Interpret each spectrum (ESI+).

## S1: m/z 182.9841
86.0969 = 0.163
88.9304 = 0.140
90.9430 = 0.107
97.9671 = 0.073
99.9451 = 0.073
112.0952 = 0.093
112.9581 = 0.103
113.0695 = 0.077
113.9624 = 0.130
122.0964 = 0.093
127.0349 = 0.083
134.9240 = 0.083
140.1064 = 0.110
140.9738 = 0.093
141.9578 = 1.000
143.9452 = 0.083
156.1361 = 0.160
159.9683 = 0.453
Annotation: Likely inorganic or metal-containing ion. A better scan would help confirm this. RT = 52 s

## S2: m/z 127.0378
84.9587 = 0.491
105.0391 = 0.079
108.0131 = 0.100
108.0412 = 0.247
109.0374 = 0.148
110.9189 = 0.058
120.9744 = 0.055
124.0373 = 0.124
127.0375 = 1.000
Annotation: Tentative composition C6H7O3+. A better scan would help confirm this. Much of the strong signal is not assigned to this ion. RT = 45 s

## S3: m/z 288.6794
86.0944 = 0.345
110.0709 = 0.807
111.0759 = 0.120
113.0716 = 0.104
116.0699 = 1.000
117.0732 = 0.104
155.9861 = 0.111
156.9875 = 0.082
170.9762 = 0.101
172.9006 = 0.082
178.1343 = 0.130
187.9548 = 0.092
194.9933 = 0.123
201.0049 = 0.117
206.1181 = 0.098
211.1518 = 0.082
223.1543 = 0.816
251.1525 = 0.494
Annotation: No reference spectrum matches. No formula scored well. RT = 149 s

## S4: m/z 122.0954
90.9559 = 0.106
97.9927 = 0.102
105.0435 = 0.051
105.0694 = 1.000 "C8H9+"
107.0098 = 0.154
Annotation: The ion is C8H12N+. A better scan would help confirm this. RT = 137 s

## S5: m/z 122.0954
82.0135 = 0.095
98.0151 = 0.121
99.9410 = 0.060
105.0691 = 1.000 "C8H9+"
122.0993 = 0.284
Annotation: Tentative composition C8H12N+. A better scan would help confirm this. RT = 170 s

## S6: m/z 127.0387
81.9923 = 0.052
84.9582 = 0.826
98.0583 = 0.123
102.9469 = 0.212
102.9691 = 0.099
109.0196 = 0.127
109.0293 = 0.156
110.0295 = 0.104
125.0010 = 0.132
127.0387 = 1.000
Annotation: Tentative composition C6H7O3+. Much of the strong signal is not assigned to this ion. RT = 76 s

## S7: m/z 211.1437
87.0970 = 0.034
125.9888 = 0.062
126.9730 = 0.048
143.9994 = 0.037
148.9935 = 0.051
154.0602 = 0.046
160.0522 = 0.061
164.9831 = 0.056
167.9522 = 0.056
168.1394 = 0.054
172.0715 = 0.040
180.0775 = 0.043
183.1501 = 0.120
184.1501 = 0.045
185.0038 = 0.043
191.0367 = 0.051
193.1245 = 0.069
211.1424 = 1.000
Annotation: Tentative composition C11H19N2O2+. RT = 255 s

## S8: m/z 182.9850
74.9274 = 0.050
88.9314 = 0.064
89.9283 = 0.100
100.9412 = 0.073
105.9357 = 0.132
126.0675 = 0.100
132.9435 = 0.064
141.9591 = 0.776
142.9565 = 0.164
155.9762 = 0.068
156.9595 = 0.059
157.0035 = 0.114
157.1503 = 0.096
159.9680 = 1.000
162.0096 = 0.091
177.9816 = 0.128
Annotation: Likely inorganic or metal-containing ion. RT = 73 s

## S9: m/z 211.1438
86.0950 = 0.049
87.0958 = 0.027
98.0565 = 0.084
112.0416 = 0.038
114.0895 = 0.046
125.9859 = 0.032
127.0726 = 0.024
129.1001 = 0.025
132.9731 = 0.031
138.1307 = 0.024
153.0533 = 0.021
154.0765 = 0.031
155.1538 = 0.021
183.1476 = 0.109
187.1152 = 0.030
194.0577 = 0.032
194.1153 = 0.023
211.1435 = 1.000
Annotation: [M+H]+ of C11H18N2O2; a weak lead is Cyclo(proline-leucine), CC(C)CC1NC(=O)C2CCCN2C1=O or something close to it. RT = 145 s

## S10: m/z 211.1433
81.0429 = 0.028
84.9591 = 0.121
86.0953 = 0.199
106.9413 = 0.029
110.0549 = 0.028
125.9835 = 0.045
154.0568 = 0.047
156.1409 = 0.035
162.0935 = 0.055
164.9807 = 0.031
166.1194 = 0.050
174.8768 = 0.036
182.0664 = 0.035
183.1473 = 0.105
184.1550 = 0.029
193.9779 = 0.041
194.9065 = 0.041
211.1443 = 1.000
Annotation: C11H19N2O2+; most likely C11H18N2O2 as [M+H]+. No structure assigned. RT = 116 s

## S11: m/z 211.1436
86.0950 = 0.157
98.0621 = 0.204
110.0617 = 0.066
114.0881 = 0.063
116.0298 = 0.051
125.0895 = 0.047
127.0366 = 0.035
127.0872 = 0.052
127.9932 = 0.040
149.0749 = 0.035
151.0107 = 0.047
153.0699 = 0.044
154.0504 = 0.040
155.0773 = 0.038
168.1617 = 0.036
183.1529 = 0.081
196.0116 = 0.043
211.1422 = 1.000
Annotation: Tentative composition C11H19N2O2+. RT = 184 s

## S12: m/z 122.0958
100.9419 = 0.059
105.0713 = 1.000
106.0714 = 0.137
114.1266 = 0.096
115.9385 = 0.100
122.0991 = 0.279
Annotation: The ion is C8H12N+. A better scan would help confirm this. RT = 273 s

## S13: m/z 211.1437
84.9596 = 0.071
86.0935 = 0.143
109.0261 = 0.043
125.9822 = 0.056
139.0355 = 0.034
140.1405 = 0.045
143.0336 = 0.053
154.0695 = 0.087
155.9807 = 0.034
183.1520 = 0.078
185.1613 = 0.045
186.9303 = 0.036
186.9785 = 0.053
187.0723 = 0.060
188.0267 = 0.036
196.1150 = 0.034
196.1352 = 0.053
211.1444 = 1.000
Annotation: C11H19N2O2+; most likely C11H18N2O2 as [M+H]+. No structure assigned. RT = 220 s

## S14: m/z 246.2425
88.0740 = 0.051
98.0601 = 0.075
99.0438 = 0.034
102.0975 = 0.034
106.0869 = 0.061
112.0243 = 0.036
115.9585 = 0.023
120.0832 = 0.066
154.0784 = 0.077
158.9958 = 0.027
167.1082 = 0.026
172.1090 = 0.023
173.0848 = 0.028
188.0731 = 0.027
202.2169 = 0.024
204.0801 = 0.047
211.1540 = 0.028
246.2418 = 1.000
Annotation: Tentative composition C14H32NO2+. RT = 182 s

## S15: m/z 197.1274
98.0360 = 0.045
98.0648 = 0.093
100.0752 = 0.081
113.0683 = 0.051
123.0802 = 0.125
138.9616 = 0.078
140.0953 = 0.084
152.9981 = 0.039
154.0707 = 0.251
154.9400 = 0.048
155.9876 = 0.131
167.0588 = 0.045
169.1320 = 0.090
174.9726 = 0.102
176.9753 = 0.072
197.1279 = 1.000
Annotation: Tentative composition C10H17N2O2+. A better scan would help confirm this. RT = 102 s

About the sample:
Organism listed for the study: Homo sapiens
Acquired on: maXis
Sample: medium: brain heart infusion broth; material: culture supernatant; setting: aerobic; strain: Klebsiella oxytoca MIT 10-5245; method: C18 reverse phase, positive ESI, maXis Impact HD; extract: SPE, 100% methanol elution
Title: HMP cultures full set
Tags: bacteria, cultures, gut
